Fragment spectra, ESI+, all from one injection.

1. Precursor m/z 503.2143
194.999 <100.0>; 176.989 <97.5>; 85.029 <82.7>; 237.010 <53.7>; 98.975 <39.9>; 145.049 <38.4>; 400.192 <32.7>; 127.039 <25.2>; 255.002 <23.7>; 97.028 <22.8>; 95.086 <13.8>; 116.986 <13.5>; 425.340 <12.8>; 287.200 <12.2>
Low-mass fragments fit 145.049 C6H9O4+, 127.039 C6H7O3+, 97.028 C5H5O2+, 95.086 C7H11+, 85.029 C4H5O2+.

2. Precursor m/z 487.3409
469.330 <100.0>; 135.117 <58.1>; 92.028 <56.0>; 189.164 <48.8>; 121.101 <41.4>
Likely formula C30H46O5 ([M+H]+, ion C30H47O5+). (p = 0.74).
Annotated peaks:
469.330 C30H45O4+
189.164 C14H21+
135.117 C10H15+
121.101 C9H13+
Candidates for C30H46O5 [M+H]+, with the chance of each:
0.30 Quillaic acid, CC1(C)CCC2(C(=O)O)C(O)CC3(C)C(=CCC4C5(C)CCC(O)C(C)(C=O)C5CCC43C)C2C1
0.70 none of these

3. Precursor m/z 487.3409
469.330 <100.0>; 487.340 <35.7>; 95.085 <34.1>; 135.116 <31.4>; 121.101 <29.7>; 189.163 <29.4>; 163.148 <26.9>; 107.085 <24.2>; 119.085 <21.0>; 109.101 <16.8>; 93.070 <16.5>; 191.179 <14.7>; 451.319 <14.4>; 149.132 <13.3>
Likely formula C30H46O5 ([M+H]+, ion C30H47O5+). (p = 0.78).
Annotated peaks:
487.340 C30H47O5+ precursor
469.330 C30H45O4+
191.179 C14H23+
189.163 C14H21+
163.148 C12H19+
149.132 C11H17+
135.116 C10H15+
121.101 C9H13+
119.085 C9H11+
109.101 C8H13+
107.085 C8H11+
95.085 C7H11+
93.070 C7H9+

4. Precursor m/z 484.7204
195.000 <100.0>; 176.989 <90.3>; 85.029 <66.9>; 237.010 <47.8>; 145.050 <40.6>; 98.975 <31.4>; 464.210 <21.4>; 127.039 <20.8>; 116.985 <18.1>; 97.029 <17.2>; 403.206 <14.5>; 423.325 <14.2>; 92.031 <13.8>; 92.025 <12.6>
Low-mass fragments fit 145.050 C6H9O4+, 127.039 C6H7O3+, 97.029 C5H5O2+, 92.025 C4H2N3+, 85.029 C4H5O2+.

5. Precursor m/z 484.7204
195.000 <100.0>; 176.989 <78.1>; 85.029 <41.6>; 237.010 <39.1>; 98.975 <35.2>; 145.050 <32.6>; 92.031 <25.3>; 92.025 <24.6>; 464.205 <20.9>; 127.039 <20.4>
Low-mass fragments fit 145.050 C6H9O4+, 127.039 C6H7O3+, 92.025 C4H2N3+, 85.029 C4H5O2+.

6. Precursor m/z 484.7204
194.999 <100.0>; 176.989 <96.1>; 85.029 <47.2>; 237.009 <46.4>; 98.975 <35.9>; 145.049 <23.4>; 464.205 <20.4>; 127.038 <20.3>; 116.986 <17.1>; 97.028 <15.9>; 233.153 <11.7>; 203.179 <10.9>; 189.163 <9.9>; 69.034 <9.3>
Low-mass fragments fit 97.028 C5H5O2+, 85.029 C4H5O2+, 69.034 C4H5O+.

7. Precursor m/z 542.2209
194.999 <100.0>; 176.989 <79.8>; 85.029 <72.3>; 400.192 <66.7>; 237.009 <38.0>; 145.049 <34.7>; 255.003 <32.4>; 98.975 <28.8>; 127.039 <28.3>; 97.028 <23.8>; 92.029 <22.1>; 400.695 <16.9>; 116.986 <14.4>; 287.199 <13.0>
Low-mass fragments fit 127.039 C6H7O3+, 97.028 C5H5O2+, 85.029 C4H5O2+.

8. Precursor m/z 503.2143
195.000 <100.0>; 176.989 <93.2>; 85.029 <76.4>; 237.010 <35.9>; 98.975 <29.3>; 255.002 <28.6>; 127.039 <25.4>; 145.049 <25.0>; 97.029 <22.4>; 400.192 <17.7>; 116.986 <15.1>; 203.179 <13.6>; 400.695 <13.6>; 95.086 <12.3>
Low-mass fragments fit 127.039 C6H7O3+, 97.029 C5H5O2+, 95.086 C7H11+, 85.029 C4H5O2+.
